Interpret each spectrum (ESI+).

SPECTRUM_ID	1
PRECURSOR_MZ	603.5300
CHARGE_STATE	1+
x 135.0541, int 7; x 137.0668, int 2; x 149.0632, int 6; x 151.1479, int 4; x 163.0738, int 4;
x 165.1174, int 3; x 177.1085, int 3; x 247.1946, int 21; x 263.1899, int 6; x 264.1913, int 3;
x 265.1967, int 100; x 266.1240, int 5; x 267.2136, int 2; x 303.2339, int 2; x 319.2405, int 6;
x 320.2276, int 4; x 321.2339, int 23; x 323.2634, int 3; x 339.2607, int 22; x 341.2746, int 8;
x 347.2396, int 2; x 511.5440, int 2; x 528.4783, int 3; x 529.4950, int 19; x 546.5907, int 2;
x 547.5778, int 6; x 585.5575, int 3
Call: The ion is C39H71O4+. This scan alone may not settle the call. Retention time: 67.8 min.

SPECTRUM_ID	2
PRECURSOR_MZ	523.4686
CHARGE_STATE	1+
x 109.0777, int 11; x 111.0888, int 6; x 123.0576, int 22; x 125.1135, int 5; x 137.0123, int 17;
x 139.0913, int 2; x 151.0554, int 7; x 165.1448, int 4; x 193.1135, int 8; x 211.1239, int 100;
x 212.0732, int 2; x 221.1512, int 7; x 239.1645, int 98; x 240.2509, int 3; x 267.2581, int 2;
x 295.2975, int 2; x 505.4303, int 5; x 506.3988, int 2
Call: The ion is C33H63O4+. This scan alone may not settle the call. Retention time: 67.8 min.

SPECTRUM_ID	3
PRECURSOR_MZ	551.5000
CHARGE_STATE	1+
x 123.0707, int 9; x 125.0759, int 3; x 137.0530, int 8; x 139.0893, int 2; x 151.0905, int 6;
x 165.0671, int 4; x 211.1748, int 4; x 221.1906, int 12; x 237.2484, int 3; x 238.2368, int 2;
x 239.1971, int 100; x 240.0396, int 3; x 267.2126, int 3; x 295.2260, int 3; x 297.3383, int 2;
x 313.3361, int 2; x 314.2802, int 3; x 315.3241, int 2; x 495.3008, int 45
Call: The ion is C35H67O4+. This scan alone may not settle the call. Retention time: 68.0 min.

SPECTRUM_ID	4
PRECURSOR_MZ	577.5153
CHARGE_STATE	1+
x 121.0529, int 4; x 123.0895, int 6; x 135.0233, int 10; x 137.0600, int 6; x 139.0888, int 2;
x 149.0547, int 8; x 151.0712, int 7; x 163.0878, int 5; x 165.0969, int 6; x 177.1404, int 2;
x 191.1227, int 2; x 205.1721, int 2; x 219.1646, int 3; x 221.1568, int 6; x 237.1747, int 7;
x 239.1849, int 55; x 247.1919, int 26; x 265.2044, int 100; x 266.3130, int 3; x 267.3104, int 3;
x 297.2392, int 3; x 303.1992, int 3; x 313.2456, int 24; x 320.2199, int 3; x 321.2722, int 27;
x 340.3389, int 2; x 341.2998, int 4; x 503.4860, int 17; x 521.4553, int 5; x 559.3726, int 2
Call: Best ion formula, uncertain: C37H69O4+. This scan alone may not settle the call. Retention time: 68.0 min.

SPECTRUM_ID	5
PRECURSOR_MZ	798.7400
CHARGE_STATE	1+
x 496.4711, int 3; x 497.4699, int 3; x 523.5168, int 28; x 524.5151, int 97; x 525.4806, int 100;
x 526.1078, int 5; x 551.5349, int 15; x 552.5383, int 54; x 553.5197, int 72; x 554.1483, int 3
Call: Best ion formula, uncertain: C49H98NO6+. The selected precursor is its M+2 isotope peak. Retention time: 68.0 min.

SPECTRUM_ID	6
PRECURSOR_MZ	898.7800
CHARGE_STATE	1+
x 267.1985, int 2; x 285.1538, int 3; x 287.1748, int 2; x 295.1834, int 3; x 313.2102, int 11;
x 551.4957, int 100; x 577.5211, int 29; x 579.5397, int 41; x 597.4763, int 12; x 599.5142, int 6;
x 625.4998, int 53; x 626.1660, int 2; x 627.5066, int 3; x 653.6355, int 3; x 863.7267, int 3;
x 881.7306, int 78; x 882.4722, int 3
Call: The ion is C55H105NNaO6+. This ion alone may not settle the call. Retention time: 68.0 min.

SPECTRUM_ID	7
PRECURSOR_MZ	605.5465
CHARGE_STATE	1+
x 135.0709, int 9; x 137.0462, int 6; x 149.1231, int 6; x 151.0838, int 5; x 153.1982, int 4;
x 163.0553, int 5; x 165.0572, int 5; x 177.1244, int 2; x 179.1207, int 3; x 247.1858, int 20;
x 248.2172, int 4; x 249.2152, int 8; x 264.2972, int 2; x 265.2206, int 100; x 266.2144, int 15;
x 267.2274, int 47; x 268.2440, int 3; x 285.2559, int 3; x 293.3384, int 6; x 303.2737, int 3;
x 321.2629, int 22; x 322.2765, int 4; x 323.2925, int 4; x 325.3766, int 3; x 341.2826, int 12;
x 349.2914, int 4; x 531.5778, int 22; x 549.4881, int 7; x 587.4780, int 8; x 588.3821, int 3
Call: The ion is C39H73O4+. This scan alone may not settle the call. Retention time: 68.1 min.

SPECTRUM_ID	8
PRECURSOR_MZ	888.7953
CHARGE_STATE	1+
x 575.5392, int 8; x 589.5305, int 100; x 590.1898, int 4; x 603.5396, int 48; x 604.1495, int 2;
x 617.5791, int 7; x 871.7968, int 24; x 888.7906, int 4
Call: The ion is C56H106NO6+. This scan alone may not settle the call. Retention time: 68.1 min.

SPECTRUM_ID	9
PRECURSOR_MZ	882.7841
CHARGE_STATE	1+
x 313.2983, int 2; x 535.5129, int 51; x 536.5073, int 3; x 537.5481, int 4; x 561.5562, int 2;
x 599.5680, int 2; x 611.5604, int 22; x 623.5933, int 10, id C40H79O4+; x 625.5555, int 5; x 627.6082, int 3;
x 637.5352, int 3; x 864.8043, int 2; x 865.7824, int 100, id C57H103NO4+•
Call: Best ion formula, uncertain: C57H104NO5+. (p = 0.65). Retention time: 68.1 min.

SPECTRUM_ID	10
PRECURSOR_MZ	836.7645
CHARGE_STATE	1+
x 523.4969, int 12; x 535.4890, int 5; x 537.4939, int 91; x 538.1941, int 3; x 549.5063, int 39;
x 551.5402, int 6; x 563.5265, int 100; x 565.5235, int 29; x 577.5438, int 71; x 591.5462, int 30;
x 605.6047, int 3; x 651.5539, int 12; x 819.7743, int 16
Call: The ion is C52H102NO6+. This scan alone may not settle the call. Retention time: 68.2 min.

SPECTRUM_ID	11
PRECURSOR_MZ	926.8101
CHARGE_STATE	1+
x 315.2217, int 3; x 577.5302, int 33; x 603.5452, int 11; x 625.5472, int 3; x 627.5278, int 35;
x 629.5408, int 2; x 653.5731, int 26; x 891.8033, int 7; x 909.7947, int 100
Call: Best ion formula, uncertain: C59H108NO6+. This scan alone may not settle the call. Retention time: 68.3 min.

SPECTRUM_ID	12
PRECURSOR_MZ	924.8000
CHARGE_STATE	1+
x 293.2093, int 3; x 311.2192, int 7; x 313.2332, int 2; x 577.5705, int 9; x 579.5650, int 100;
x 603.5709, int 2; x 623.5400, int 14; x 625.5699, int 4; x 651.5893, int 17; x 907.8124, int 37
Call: Best ion formula, uncertain: C59H106NO6+. Much of the strong signal is not assigned to this ion. Retention time: 68.4 min.

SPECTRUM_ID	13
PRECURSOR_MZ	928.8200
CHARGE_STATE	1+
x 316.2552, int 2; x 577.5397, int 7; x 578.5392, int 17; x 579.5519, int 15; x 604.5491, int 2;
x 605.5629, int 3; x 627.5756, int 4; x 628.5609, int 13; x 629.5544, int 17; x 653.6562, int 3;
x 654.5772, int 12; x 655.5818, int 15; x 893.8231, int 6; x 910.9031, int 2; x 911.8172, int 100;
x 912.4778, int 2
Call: Best ion formula, uncertain: C59H108NO6+. The selected precursor is its M+2 isotope peak. Retention time: 68.4 min.

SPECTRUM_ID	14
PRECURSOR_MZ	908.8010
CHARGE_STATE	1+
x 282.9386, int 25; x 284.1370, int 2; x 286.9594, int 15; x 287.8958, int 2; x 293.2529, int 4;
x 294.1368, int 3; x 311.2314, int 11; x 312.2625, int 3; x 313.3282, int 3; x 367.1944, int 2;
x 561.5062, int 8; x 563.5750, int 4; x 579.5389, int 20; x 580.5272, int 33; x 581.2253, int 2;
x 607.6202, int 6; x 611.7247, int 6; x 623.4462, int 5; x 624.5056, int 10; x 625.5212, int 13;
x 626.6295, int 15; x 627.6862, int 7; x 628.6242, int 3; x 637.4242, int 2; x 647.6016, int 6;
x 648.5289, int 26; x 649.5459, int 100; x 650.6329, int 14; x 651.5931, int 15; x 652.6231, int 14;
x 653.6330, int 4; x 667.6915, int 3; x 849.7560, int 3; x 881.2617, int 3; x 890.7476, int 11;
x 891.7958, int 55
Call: Best ion formula, uncertain: C59H106NO5+. This scan alone may not settle the call. Retention time: 68.4 min.

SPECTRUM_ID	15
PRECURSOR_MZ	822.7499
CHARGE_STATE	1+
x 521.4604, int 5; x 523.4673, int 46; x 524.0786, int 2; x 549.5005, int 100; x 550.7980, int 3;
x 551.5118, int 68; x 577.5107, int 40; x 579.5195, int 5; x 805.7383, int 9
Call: The ion is C51H100NO6+. Retention time: 68.5 min.

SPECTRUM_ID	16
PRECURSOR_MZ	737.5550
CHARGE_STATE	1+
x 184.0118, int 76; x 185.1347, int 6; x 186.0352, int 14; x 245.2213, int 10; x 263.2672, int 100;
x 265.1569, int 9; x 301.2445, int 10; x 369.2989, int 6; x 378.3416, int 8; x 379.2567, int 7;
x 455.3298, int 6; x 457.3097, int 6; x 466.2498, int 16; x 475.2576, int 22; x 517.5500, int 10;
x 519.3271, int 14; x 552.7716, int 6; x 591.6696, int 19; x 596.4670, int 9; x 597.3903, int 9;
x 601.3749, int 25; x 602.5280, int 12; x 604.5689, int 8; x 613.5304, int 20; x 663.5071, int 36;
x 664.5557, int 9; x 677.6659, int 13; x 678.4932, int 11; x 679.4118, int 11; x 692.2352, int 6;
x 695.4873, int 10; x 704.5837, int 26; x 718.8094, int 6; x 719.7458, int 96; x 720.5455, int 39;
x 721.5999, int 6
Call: Best ion formula, uncertain: C42H78N2O6P+. This scan alone may not settle the call. Much of the strong signal is not assigned to this ion. Retention time: 68.5 min.

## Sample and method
Organism or sample type: Homo sapiens
MS platform: LTQ Orbitrap Velos
Preparation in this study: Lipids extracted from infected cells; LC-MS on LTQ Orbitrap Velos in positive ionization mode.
Treatment: icSARS-CoV infection
Strain: 2B4
Material: cells
Method: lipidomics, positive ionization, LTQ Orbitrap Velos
Time: 72 h post-infection
Dose: MOI 5
Project: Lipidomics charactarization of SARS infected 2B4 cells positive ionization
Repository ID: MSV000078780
